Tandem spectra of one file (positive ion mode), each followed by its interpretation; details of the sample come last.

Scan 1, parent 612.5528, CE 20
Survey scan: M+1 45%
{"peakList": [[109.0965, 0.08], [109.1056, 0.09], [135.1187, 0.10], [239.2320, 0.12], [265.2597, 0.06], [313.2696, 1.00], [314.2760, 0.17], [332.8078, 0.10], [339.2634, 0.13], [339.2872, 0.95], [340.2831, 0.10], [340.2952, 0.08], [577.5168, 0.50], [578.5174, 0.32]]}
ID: Precursor loses H2O + NH3 to 577.5168. Composition C37H74NO5+; not identified further. A better scan would help confirm this. It comes off at 5.4 min.

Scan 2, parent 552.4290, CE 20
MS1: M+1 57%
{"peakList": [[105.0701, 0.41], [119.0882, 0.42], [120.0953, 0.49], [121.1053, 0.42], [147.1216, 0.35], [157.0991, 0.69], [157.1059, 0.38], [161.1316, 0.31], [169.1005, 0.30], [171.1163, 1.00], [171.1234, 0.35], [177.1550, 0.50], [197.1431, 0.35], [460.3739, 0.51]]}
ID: Low-mass fragments fit 171.1234 C7H15N4O+, 171.1163 C13H15+, 169.1005 C13H13+, 161.1316 C12H17+, 105.0701 C8H9+. It comes off at 5.4 min.

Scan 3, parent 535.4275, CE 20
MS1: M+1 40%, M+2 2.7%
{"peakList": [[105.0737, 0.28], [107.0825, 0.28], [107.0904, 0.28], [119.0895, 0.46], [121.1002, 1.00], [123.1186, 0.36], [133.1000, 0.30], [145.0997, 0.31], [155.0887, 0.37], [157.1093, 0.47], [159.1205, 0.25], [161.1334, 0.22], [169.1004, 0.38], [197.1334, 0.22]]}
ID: Tentative composition C40H55+. A better scan would help confirm this. Some main peaks are unassigned, so the spectrum may be mixed. It comes off at 5.4 min.

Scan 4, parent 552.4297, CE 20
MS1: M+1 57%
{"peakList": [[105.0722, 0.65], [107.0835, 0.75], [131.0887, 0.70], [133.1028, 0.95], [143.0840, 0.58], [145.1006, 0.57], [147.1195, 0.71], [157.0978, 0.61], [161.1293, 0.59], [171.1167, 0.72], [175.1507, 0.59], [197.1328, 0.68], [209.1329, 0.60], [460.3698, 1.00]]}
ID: Low-mass fragments fit 171.1167 C13H15+, 145.1006 C11H13+. It comes off at 5.4 min.

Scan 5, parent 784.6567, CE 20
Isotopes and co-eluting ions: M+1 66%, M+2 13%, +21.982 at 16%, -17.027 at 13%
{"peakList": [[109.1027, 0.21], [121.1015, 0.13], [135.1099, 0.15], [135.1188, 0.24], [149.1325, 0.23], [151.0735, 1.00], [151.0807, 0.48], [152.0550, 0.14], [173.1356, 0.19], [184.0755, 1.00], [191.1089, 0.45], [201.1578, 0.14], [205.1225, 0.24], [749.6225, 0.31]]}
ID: Precursor loses H2O + NH3 to 749.6225. Low-mass fragments fit 149.1325 C11H17+. It comes off at 5.4 min.

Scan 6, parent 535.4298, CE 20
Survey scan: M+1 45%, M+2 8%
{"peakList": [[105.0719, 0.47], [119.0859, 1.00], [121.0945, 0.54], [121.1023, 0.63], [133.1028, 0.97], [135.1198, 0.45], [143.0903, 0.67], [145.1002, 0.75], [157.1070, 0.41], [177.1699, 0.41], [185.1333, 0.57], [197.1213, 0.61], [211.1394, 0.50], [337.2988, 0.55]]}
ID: Tentative composition C40H55+. A better scan would help confirm this. Some main peaks are unassigned, so the spectrum may be mixed. It comes off at 5.4 min.

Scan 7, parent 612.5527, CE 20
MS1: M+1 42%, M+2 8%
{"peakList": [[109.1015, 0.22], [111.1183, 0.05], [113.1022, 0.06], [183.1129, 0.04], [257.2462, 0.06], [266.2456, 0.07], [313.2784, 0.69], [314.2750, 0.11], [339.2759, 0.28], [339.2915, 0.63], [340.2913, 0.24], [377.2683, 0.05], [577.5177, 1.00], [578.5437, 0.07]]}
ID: Precursor loses H2O + NH3 to 577.5177. Composition C37H74NO5+; not identified further. A better scan would help confirm this. It comes off at 5.5 min.

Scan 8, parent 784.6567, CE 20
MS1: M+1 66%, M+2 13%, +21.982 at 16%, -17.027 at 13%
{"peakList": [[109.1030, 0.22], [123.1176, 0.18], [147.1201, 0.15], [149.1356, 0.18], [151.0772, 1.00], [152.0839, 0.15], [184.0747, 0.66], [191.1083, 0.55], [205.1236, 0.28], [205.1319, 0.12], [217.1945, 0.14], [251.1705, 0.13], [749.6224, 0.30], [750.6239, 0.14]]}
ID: Precursor loses H2O + NH3 to 749.6224. Low-mass fragments fit 123.1176 C9H15+. It comes off at 5.5 min.

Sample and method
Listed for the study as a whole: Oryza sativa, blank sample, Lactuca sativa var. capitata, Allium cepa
Mass spectrometer: Waters Xevo G2 Q-Tof
Run details: organism: Corchorus olitorius; tissue: leaf, stem; growth med: soil (promix and vermiculite)
Project: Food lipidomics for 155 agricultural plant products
